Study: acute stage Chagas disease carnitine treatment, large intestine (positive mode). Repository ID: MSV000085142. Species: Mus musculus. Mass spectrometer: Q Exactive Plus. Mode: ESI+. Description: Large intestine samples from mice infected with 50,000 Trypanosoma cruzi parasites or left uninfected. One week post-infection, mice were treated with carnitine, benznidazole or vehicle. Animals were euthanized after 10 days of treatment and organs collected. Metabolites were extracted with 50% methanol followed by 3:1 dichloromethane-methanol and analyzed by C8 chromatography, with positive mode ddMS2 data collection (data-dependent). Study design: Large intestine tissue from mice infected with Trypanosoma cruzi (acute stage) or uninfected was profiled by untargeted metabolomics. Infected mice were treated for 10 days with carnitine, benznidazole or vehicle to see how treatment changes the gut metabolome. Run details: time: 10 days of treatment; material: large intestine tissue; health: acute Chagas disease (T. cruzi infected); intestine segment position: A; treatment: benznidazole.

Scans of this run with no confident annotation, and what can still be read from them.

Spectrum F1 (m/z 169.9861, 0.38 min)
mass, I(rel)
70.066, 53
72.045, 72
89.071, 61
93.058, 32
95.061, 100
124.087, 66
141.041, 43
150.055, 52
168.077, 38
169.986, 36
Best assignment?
Unknown.

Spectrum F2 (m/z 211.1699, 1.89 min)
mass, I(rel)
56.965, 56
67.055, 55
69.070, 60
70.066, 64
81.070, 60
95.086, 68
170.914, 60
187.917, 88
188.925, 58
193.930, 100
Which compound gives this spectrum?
Low-mass fragments fit 95.086 C7H11+, 81.070 C6H9+, 69.070 C5H9+, 67.055 C5H7+.

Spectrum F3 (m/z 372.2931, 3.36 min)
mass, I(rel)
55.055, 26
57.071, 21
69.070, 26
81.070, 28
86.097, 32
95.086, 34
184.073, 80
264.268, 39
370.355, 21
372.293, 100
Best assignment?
Low-mass fragments fit 95.086 C7H11+, 86.097 C5H12N+, 81.070 C6H9+, 69.070 C5H9+, 57.071 C4H9+, 55.055 C4H7+.

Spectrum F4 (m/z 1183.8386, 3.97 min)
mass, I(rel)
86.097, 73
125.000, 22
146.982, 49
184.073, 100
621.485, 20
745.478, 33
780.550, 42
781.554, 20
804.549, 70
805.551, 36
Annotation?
Low-mass fragments fit 86.097 C5H12N+.

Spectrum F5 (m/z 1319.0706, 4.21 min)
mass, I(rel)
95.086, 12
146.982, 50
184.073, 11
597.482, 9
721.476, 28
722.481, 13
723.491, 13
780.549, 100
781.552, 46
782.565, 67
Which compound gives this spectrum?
Low-mass fragments fit 95.086 C7H11+.

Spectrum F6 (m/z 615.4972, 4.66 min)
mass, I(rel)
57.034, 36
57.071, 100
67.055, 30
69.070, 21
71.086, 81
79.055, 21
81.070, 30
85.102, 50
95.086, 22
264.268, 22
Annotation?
Ranked ion formulas (unconfirmed): C39H67O5+, score 0.73. The first would be C39H66O5 as [M+H]+. Assuming C39H67O5+: main product ions: 95.086 C7H11+, 85.102 C6H13+, 81.070 C6H9+, 79.055 C6H7+, 71.086 C5H11+, 69.070 C5H9+, 67.055 C5H7+, 57.071 C4H9+, 57.034 C3H5O+.

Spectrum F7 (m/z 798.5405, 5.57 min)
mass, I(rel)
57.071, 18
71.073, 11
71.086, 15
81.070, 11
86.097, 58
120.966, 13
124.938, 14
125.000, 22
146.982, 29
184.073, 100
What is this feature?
Best ion formula, uncertain: C45H78NNaO7P+. Class: Glycerophospholipids. Another ion of the same compound would help confirm this.
Fragment ions: m/z 57.071 C4H9+; m/z 71.086 C5H11+; m/z 81.070 C6H9+; m/z 86.097 C5H12N+; m/z 146.982 C2H5NaO4P+
